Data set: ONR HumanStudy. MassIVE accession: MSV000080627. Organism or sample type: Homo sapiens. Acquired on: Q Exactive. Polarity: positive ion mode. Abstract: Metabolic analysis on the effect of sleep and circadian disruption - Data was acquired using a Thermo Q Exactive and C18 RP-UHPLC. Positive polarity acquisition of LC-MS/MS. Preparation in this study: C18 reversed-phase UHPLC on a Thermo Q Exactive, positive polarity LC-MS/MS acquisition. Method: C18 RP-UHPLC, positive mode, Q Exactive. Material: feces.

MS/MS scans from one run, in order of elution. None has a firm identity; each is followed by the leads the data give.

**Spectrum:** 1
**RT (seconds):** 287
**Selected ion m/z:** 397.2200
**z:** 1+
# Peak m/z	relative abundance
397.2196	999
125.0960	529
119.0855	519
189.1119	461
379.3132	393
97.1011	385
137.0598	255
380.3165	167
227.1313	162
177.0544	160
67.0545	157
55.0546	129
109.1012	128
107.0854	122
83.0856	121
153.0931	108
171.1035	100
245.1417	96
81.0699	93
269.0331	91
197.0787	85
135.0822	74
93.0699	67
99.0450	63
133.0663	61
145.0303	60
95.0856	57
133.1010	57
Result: Fragments with one fitting formula: 133.1010 C10H13+, 119.0855 C9H11+, 109.1012 C8H13+, 107.0854 C8H11+, 99.0450 C5H7O2+, 97.1011 C7H13+, 95.0856 C7H11+, 93.0699 C7H9+, 83.0856 C6H11+, 81.0699 C6H9+, 67.0545 C5H7+, 55.0546 C4H7+. Formula: undetermined. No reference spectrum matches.

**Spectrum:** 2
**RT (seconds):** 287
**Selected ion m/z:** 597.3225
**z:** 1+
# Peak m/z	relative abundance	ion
125.0960	999	C8H13O+
227.1308	889
211.0944	824	C9H16NaO4+
97.1012	677	C7H13+
409.2176	579	C20H34NaO7+
107.0866	514
208.0633	496
189.1148	470
83.0864	427	C6H11+
95.0862	405	C7H11+
162.0569	398
81.0708	383	C6H9+
93.0708	335	C7H9+
123.0817	325
109.1022	318
119.0865	307
183.1026	304	C10H15O3+
109.0657	302	C7H9O+
67.0549	265	C5H7+
111.0811	180	C7H11O+
99.0447	172	C5H7O2+
153.0922	170
181.0851	168	C10H13O3+
149.0973	168
133.1019	167	C10H13+
83.0499	166	C5H7O+
121.1024	163
71.0499	158	C4H7O+
Result: Ion formula probably C29H50NaO11+.

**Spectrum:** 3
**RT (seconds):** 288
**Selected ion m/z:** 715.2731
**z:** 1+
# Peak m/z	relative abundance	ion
177.0546	999	C10H9O3+
145.0284	384	C9H5O2+
137.0598	263	C8H9O2+
178.0579	103
203.1068	69	C13H15O2+
189.0909	61	C12H13O2+
151.0752	42	C9H11O2+
Result: Ion formula probably C40H43O12+.

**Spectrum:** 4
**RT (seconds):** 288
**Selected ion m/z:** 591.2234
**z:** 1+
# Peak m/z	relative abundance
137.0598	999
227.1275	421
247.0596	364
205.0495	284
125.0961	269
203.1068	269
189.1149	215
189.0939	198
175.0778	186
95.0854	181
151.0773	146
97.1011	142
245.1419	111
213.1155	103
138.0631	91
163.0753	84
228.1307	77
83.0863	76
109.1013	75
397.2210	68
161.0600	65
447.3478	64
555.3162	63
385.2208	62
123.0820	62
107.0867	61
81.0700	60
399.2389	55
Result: Fragments with one fitting formula: 109.1013 C8H13+, 97.1011 C7H13+, 95.0854 C7H11+, 83.0863 C6H11+, 81.0700 C6H9+. Formula: undetermined. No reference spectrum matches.

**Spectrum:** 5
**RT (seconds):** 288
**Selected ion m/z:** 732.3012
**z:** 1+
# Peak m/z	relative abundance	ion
177.0546	999	C10H9O3+
145.0284	298	C9H5O2+
137.0598	157	C8H9O2+
178.0579	112
227.1274	42	C12H19O4+
Result: Tentatively COc1cc(C=CC(=O)OCC(Cc2ccc(O)c(OC)c2)C(COC(=O)C=Cc2ccc(O)c(OC)c2)Cc2ccc(O)c(OC)c2)ccc1O (C40H42O12, [M+NH4]+). Likely class: Dibenzylbutane lignans.
Possible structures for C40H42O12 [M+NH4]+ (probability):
- COc1cc(C=CC(=O)OCC(Cc2ccc(O)c(OC)c2)C(COC(=O)C=Cc2ccc(O)c(OC)c2)Cc2ccc(O)c(OC)c2)ccc1O (0.64)
- COc1ccc(C=CC(=O)OCC(Cc2ccc(O)c(OC)c2)C(COC(=O)C=Cc2ccc(O)c(OC)c2)Cc2ccc(O)c(OC)c2)cc1O (0.07)
- other (0.29)

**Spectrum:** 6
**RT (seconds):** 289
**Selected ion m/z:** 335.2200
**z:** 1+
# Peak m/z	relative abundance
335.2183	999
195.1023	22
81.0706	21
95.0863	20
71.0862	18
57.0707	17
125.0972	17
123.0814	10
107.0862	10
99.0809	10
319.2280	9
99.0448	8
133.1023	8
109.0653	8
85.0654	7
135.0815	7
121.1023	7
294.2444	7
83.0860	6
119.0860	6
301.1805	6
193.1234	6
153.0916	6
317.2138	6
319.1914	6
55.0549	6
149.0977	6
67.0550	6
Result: Fragments with one fitting formula: 123.0814 C8H11O+, 119.0860 C9H11+, 109.0653 C7H9O+, 107.0862 C8H11+, 99.0809 C6H11O+, 99.0448 C5H7O2+, 95.0863 C7H11+, 85.0654 C5H9O+, 83.0860 C6H11+, 81.0706 C6H9+, 71.0862 C5H11+, 67.0550 C5H7+, 57.0707 C4H9+, 55.0549 C4H7+. Ranked ion formulas (unconfirmed): C20H31O4+ (score 0.43, explains 77%). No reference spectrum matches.

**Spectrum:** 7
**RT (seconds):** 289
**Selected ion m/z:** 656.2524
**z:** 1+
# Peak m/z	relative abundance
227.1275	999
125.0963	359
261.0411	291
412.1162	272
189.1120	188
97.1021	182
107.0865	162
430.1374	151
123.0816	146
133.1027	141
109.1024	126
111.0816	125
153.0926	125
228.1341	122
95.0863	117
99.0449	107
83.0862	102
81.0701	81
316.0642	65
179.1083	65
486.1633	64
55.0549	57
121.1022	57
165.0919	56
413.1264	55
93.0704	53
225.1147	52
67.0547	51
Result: Fragments with one fitting formula: 165.0919 C10H13O2+, 125.0963 C8H13O+, 99.0449 C5H7O2+, 97.1021 C7H13+, 95.0863 C7H11+, 93.0704 C7H9+, 83.0862 C6H11+, 81.0701 C6H9+, 67.0547 C5H7+, 55.0549 C4H7+. Formula: undetermined. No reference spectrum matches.

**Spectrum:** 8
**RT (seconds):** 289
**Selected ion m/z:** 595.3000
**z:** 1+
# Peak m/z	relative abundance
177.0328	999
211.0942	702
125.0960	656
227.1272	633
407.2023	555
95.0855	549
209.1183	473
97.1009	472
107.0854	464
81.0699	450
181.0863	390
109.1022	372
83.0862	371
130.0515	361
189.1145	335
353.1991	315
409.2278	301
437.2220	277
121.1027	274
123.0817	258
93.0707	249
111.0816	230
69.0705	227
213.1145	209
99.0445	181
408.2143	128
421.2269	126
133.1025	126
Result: Fragments with one fitting formula: 107.0854 C8H11+, 99.0445 C5H7O2+, 97.1009 C7H13+, 95.0855 C7H11+, 93.0707 C7H9+, 83.0862 C6H11+, 81.0699 C6H9+, 69.0705 C5H9+. Formula: undetermined. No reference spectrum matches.

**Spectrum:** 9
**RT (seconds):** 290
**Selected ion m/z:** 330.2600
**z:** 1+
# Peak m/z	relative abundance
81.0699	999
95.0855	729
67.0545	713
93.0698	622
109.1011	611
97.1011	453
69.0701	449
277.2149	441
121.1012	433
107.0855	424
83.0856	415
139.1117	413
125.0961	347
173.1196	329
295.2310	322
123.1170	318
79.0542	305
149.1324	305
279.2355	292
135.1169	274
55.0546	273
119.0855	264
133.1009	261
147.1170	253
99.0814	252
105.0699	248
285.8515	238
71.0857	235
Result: Fragments with one fitting formula: 123.1170 C9H15+, 121.1012 C9H13+, 119.0855 C9H11+, 109.1011 C8H13+, 107.0855 C8H11+, 105.0699 C8H9+, 99.0814 C6H11O+, 97.1011 C7H13+, 95.0855 C7H11+, 93.0698 C7H9+, 83.0856 C6H11+, 81.0699 C6H9+, 79.0542 C6H7+, 71.0857 C5H11+, 69.0701 C5H9+, 67.0545 C5H7+, 55.0546 C4H7+. Formula: undetermined. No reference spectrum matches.

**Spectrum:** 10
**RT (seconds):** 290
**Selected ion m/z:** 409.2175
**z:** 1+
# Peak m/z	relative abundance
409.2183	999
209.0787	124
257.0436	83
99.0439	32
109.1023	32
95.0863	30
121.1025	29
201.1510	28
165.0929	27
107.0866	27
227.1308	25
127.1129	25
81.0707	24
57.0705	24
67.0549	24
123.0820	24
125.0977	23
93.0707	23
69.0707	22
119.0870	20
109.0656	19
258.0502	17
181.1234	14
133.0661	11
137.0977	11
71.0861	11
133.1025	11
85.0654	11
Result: Ion formula C20H34NaO7+; adduct and structure open. This ion alone may not settle the call.

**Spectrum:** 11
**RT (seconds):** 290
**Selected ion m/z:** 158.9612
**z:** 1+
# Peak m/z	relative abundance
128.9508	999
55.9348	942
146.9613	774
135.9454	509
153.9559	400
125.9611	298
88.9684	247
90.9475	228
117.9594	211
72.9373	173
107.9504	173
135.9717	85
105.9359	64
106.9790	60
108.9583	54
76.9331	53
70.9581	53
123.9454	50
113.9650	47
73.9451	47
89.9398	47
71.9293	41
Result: Reads as inorganic or metal-containing ion.

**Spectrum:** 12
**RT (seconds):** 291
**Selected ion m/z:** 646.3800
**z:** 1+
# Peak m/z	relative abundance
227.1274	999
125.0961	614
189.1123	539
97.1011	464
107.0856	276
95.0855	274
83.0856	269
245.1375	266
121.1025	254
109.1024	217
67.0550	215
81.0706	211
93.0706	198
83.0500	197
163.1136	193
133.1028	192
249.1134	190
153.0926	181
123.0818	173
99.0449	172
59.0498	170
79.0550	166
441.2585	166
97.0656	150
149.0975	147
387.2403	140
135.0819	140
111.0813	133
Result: Fragments with one fitting formula: 111.0813 C7H11O+, 107.0856 C8H11+, 99.0449 C5H7O2+, 97.1011 C7H13+, 97.0656 C6H9O+, 95.0855 C7H11+, 93.0706 C7H9+, 83.0856 C6H11+, 83.0500 C5H7O+, 81.0706 C6H9+, 79.0550 C6H7+, 67.0550 C5H7+, 59.0498 C3H7O+. Formula: undetermined. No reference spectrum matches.

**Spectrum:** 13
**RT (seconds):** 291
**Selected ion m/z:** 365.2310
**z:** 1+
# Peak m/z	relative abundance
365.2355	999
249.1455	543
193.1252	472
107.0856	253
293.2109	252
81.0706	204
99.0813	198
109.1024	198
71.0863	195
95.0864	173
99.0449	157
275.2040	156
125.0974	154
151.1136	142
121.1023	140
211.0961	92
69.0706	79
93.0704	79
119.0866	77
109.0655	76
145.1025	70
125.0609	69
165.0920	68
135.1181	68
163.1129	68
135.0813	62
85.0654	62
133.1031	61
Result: Fragments with one fitting formula: 135.0813 C9H11O+, 109.0655 C7H9O+, 107.0856 C8H11+, 99.0813 C6H11O+, 99.0449 C5H7O2+, 95.0864 C7H11+, 93.0704 C7H9+, 85.0654 C5H9O+, 81.0706 C6H9+, 71.0863 C5H11+, 69.0706 C5H9+. Formula: undetermined. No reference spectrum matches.

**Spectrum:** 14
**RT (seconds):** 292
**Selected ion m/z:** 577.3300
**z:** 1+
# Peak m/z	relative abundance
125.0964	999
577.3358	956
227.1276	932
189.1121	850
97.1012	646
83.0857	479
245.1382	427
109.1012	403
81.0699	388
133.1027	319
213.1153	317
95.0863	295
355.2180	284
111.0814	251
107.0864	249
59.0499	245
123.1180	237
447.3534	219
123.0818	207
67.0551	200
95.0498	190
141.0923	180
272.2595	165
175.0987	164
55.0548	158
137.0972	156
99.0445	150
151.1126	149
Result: Fragments with one fitting formula: 151.1126 C10H15O+, 125.0964 C8H13O+, 111.0814 C7H11O+, 109.1012 C8H13+, 107.0864 C8H11+, 99.0445 C5H7O2+, 97.1012 C7H13+, 95.0863 C7H11+, 95.0498 C6H7O+, 83.0857 C6H11+, 81.0699 C6H9+, 67.0551 C5H7+, 59.0499 C3H7O+, 55.0548 C4H7+. Formula: undetermined. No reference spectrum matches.

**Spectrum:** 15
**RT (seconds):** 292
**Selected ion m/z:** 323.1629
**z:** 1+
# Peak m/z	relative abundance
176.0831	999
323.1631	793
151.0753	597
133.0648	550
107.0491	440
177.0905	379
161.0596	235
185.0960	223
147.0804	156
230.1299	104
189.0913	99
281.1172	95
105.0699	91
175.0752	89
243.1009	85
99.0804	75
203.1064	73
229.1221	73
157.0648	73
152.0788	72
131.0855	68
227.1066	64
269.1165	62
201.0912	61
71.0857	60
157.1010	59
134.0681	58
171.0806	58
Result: Ranked ion formulas (unconfirmed): C21H23O3+ (score 0.81, explains 97%). If C21H23O3+: peaks explained: 281.1172 C18H17O3+, 269.1165 C17H17O3+, 243.1009 C15H15O3+, 229.1221 C15H17O2+, 227.1066 C15H15O2+, 203.1064 C13H15O2+, 201.0912 C13H13O2+, 189.0913 C12H13O2+, 185.0960 C13H13O+, 177.0905 C11H13O2+, 175.0752 C11H11O2+, 171.0806 C12H11O+, 161.0596 C10H9O2+, 157.1010 C12H13+, 157.0648 C11H9O+, 151.0753 C9H11O2+, 147.0804 C10H11O+, 133.0648 C9H9O+, 131.0855 C10H11+, 107.0491 C7H7O+, 105.0699 C8H9+, 99.0804 C6H11O+, 71.0857 C5H11+. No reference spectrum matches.

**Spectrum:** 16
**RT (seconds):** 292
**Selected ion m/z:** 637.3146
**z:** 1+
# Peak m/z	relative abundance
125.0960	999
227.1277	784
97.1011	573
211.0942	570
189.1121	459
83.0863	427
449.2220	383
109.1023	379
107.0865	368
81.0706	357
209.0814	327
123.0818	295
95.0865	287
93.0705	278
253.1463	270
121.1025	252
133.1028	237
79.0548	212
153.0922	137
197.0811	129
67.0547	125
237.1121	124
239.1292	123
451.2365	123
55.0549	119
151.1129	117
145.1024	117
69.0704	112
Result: Fragments with one fitting formula: 97.1011 C7H13+, 95.0865 C7H11+, 93.0705 C7H9+, 83.0863 C6H11+, 81.0706 C6H9+, 79.0548 C6H7+, 69.0704 C5H9+, 67.0547 C5H7+, 55.0549 C4H7+. Formula: undetermined. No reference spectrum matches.

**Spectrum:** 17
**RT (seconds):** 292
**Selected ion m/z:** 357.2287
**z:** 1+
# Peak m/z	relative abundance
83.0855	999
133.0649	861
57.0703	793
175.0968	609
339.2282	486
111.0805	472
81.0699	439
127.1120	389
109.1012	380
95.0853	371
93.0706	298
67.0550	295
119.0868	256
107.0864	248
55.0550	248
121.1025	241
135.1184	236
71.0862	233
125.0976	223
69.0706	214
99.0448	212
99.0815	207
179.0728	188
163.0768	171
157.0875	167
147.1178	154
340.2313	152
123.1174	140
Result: Fragments with one fitting formula: 127.1120 C8H15O+, 123.1174 C9H15+, 109.1012 C8H13+, 107.0864 C8H11+, 99.0448 C5H7O2+, 95.0853 C7H11+, 93.0706 C7H9+, 83.0855 C6H11+, 81.0699 C6H9+, 71.0862 C5H11+, 69.0706 C5H9+, 67.0550 C5H7+, 57.0703 C4H9+, 55.0550 C4H7+. Ranked ion formulas (unconfirmed): C19H33O6+ (score 0.11, explains 79%). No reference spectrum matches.

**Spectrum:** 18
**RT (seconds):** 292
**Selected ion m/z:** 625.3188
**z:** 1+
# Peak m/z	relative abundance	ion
227.1276	999	C12H19O4+
125.0961	685	C8H13O+
213.1120	457	C11H17O4+
189.1123	403	C9H17O4+
97.1011	313	C7H13+
163.1113	312	C11H15O+
149.0958	295	C10H13O+
211.0939	258	C9H16NaO4+
107.0855	257	C8H11+
95.0863	203	C7H11+
83.0863	201	C6H11+
135.1185	190
93.0708	190	C7H9+
59.0499	182	C3H7O+
121.1026	179
81.0706	166	C6H9+
439.2404	166
383.2127	150
111.0815	145
135.0821	144
339.1458	139	C17H23O7+
123.0817	132
153.0928	124
55.0550	119	C4H7+
67.0549	118	C5H7+
175.0988	111
397.2255	96
447.3516	89
Result: Ion formula probably C30H50NaO12+.

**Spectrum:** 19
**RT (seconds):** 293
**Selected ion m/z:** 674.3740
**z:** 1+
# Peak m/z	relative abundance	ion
227.1275	999	C12H19O4+
125.0961	510	C8H13O+
189.1119	440	C9H17O4+
97.1011	341	C7H13+
469.2436	287	C24H37O9+
397.2223	216	C21H33O7+
415.2329	186	C21H35O8+
228.1308	137
133.1014	118	C10H13+
83.0855	117	C6H11+
107.0854	117	C8H11+
55.0546	101	C4H7+
153.0907	99	C9H13O2+
93.0700	87	C7H9+
59.0495	84	C3H7O+
245.1374	83	C12H21O5+
161.0980	81
67.0545	76	C5H7+
135.0804	75	C9H11O+
189.0944	75
171.1013	73	C9H15O3+
81.0699	70	C6H9+
109.1025	68
470.2449	62
225.1122	61	C12H17O4+
79.0549	60	C6H7+
451.2409	58
95.0863	57	C7H11+
Result: Ion formula probably C33H56NO13+. This ion alone may not settle the call.
